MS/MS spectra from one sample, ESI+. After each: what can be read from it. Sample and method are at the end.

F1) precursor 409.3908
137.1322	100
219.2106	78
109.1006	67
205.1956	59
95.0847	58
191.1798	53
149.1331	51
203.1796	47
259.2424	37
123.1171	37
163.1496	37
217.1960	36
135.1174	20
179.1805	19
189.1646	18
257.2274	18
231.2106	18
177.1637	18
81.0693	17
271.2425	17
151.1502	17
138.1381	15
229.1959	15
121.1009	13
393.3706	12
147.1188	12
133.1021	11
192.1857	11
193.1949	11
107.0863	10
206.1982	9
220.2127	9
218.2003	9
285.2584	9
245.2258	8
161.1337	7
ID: Small ions: 163.1496 C12H19+, 135.1174 C10H15+, 123.1171 C9H15+, 107.0863 C8H11+. Formula: undetermined. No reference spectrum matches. RT 15.2 min.

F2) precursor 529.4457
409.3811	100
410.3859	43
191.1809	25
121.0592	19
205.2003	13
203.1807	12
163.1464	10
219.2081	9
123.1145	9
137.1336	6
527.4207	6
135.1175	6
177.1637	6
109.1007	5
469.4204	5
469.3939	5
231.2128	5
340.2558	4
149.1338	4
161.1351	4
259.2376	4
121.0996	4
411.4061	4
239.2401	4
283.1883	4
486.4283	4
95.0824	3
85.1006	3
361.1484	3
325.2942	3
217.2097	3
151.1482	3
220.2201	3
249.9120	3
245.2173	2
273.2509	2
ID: Small ions: 137.1336 C10H17+, 135.1175 C10H15+. Formula: undetermined. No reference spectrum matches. RT 15.4 min.

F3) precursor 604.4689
313.1807	100	C20H25O3+
314.1839	24
295.1699	16	C20H23O2+
267.1742	7	C19H23O+
163.1118	4	C11H15O+
285.1854	4
225.1286	3
171.0808	3
191.1064	3
315.1863	2
296.1751	2
249.1650	2
253.1216	2
211.1119	2
239.1819	2
207.1175	2
197.1342	2
ID: Ion formula probably C40H62NO3+. Another ion of the same compound would help confirm this. Estimated probability 0.79. RT 15.3 min.

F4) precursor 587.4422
313.1811	100	C20H25O3+
295.1703	39	C20H23O2+
251.1437	26	C18H19O+
267.1737	15	C19H23O+
314.1837	15
197.0986	14
225.1277	13	C16H17O+
249.1635	13	C19H21+
209.0977	11	C15H13O+
207.1160	11	C16H15+
211.1138	10	C15H15O+
277.1615	10
221.1338	9	C17H17+
269.1545	9	C18H21O2+
253.1244	8	C17H17O2+
227.1049	7	C15H15O2+
239.1469	7
253.1567	6	C18H21O+
181.1010	6	C14H13+
161.0969	6	C11H13O+
195.1181	6	C15H15+
193.0995	6	C15H13+
296.1711	6
285.1839	5	C19H25O2+
235.1110	5	C17H15O+
223.1117	5	C16H15O+
163.1114	5	C11H15O+
171.0804	5	C12H11O+
271.1368	5
265.1594	5	C19H21O+
252.1504	5
185.0945	5	C13H13O+
197.1337	4	C15H17+
237.1293	4	C17H17O+
268.1758	4
143.0878	4
ID: Ion formula probably C40H59O3+. A better scan would help confirm this. Estimated probability 0.79. RT 15.3 min.

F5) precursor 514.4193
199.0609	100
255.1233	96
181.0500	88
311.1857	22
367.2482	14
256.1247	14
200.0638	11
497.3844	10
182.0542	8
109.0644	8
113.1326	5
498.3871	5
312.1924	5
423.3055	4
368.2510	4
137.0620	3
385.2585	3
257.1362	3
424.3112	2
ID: Ion formula probably C33H56NO3+. Another ion of the same compound would help confirm this. RT 15.5 min.

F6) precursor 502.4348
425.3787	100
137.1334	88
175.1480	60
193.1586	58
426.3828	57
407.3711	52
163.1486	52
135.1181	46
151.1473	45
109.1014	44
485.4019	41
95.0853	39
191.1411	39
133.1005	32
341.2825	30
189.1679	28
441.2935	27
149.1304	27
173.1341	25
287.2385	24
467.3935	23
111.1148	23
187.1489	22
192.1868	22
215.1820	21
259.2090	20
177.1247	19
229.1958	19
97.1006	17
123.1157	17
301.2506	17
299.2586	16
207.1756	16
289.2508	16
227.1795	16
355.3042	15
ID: Losses from the precursor: H2O + NH3 to 467.3935. Small ions: 163.1486 C12H19+, 137.1334 C10H17+, 135.1181 C10H15+, 111.1148 C8H15+, 109.1014 C8H13+, 97.1006 C7H13+. Ranked ion formulas (unconfirmed): C31H56N3O2+ 0.26. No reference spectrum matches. RT 15.3 min.

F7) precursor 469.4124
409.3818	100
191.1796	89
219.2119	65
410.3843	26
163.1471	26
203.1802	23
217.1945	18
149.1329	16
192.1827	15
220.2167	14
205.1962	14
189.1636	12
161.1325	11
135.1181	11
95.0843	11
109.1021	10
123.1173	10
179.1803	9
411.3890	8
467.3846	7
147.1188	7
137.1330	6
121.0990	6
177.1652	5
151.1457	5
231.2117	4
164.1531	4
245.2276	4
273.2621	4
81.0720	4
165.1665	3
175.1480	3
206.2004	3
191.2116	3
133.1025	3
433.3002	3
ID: Small ions: 137.1330 C10H17+, 135.1181 C10H15+, 123.1173 C9H15+, 109.1021 C8H13+. Ranked ion formulas (unconfirmed): C31H53N2O+ 0.15; C26H53N4O3+ 0.13. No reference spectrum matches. RT 15.4 min.

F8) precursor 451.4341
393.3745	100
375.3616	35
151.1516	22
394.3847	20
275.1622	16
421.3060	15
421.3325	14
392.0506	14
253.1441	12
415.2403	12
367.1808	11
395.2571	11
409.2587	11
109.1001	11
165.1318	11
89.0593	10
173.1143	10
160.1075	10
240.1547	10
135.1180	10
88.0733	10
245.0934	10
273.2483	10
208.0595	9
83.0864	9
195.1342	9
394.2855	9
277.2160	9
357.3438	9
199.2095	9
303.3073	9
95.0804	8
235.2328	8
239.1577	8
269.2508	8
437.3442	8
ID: Small ions: 135.1180 C10H15+, 89.0593 C4H9O2+, 83.0864 C6H11+. Formula: undetermined. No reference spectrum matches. RT 15.4 min.

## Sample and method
Species: Euphorbia horrida
Instrument: Maxis II q-TOF
Preparation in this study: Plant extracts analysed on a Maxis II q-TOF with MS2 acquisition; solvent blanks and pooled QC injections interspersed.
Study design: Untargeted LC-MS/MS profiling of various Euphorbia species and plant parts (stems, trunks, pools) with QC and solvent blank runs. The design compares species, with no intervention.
Study: Various plant parts
Accession: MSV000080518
